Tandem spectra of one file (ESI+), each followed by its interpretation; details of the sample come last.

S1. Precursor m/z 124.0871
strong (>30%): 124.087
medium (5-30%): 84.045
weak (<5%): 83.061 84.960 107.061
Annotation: Losses from the precursor: NH3 to 107.061. Best ion formula, uncertain: C6H10N3+. Retention 6.6 min.

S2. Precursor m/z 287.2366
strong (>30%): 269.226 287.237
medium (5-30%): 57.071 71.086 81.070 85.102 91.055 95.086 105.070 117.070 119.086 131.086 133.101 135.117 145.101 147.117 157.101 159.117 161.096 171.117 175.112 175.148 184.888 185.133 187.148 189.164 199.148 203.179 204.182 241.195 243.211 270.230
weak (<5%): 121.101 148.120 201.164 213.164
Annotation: Losses from the precursor: H2O to 269.226. Ion C20H31O+, likely [M+H-H2O]+ of C20H32O2; structure open. Estimated probability 0.85. Retention 6.6 min.

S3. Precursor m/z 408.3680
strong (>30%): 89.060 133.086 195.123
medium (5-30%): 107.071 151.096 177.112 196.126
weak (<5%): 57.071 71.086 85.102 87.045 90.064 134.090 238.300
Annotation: [M+NH4]+ of C22H46O5; a weak lead is 2-[2-[2-(2-tetradecoxyethoxy)ethoxy]ethoxy]ethanol, CCCCCCCCCCCCCCOCCOCCOCCOCCO or something close to it. Estimated probability 0.64. Retention 6.6 min.
Structure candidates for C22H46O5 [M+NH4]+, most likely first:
- 2-[2-[2-(2-tetradecoxyethoxy)ethoxy]ethoxy]ethanol, CCCCCCCCCCCCCCOCCOCCOCCOCCO: 0.64
- other: 0.36

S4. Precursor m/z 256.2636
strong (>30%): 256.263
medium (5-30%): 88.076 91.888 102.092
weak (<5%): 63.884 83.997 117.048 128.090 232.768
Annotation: Best ion formula, uncertain: C16H34NO+. Retention 6.6 min.

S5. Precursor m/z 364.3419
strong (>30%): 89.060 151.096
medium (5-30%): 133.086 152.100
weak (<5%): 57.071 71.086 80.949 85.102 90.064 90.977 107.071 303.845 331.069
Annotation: [M+NH4]+ of C20H42O4; a weak lead is 2-[2-(2-tetradecoxyethoxy)ethoxy]ethanol, CCCCCCCCCCCCCCOCCOCCOCCO or something close to it. Estimated probability 0.59. Retention 6.6 min.
Structure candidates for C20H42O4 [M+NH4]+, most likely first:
- 2-[2-(2-tetradecoxyethoxy)ethoxy]ethanol, CCCCCCCCCCCCCCOCCOCCOCCO: 0.59
- other: 0.41

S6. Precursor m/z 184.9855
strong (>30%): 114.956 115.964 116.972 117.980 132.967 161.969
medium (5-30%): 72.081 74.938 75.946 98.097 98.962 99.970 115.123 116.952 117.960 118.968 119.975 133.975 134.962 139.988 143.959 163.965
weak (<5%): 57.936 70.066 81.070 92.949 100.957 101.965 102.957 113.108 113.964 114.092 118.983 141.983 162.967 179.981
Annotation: Reads as inorganic or metal-containing ion. A better scan would help confirm this. Estimated probability 0.78. Retention 6.6 min.

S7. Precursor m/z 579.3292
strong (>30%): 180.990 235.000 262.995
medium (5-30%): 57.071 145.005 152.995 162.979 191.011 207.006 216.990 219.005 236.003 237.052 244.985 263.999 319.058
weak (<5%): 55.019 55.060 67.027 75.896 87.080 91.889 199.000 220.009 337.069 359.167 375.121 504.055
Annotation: Ion C28H52O10P+, likely [M+H]+ of C28H51O10P; structure open. Estimated probability 0.85. Retention 6.7 min.
Structure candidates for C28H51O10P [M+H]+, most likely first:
- CCCCOC(=O)CC(C(=O)OCCCC)P(=O)(OCCCC)C(CC(=O)OCCCC)C(=O)OCCCC (in silico): 0.18
- other: 0.82

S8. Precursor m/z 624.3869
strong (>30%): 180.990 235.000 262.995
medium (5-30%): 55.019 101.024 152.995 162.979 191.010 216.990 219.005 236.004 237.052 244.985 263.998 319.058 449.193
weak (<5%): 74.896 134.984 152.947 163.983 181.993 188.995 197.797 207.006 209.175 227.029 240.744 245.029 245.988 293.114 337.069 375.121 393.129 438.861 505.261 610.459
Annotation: Best ion formula, uncertain: C30H59NO10P+. Estimated probability 0.67. Retention 6.7 min.

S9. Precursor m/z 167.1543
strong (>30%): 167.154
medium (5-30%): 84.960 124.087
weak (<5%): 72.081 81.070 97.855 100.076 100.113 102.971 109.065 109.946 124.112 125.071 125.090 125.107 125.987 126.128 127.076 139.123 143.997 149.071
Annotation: Reads as inorganic or metal-containing ion. A better scan would help confirm this. Estimated probability 0.78. Retention 6.7 min.

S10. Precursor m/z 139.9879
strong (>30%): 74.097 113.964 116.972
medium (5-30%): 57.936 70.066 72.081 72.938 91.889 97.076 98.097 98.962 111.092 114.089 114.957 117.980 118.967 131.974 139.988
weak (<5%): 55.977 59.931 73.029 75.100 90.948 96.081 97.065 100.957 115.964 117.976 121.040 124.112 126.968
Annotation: Reads as inorganic or metal-containing ion. Estimated probability 0.80. Retention 6.7 min.

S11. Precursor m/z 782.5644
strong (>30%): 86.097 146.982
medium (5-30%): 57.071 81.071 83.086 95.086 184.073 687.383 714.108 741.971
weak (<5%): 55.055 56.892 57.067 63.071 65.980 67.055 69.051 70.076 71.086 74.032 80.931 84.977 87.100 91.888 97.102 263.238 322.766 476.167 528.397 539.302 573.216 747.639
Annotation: Best ion formula, uncertain: C42H82NNaO8P+. Estimated probability 0.51. Retention 6.7 min.

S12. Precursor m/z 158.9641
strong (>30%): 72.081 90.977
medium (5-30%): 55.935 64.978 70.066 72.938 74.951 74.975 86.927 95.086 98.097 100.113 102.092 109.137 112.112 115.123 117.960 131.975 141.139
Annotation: Reads as inorganic or metal-containing ion. A better scan would help confirm this. Estimated probability 0.78. Retention 6.8 min.

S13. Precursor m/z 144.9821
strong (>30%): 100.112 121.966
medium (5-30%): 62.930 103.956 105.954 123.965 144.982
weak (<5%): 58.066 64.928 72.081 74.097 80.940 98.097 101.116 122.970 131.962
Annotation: Reads as inorganic or metal-containing ion. Estimated probability 0.80. Retention 6.8 min.

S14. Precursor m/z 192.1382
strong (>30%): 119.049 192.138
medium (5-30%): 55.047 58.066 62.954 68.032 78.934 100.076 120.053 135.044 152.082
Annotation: The ion is C12H18NO+. A better scan would help confirm this. Estimated probability 0.98. Retention 6.9 min.

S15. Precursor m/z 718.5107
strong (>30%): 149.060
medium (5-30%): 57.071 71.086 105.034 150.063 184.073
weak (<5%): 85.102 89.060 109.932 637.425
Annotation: [M+NH4]+ of C38H68O11; a weak lead is CCCCCCCCCCCCCOCCOCCOCCOCCOCCOCCOCCOCCOCCOC(=O)c1ccccc1 or something close to it. Likely class: Benzene and substituted derivatives. Estimated probability 0.67. Retention 7.0 min.
Structure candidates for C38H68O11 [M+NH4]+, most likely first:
- CCCCCCCCCCCCCOCCOCCOCCOCCOCCOCCOCCOCCOCCOC(=O)c1ccccc1: 0.67
- other: 0.33

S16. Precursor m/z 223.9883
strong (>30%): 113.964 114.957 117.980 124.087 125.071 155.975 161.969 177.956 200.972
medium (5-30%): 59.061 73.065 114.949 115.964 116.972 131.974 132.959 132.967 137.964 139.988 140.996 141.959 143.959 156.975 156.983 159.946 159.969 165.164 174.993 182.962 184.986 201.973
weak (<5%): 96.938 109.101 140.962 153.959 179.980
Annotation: Reads as inorganic or metal-containing ion. Estimated probability 0.80. Retention 7.0 min.

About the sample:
Source: Homo sapiens
Instrument: Q Exactive
Study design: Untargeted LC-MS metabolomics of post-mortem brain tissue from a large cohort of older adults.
Material: brain tissue
Dataset: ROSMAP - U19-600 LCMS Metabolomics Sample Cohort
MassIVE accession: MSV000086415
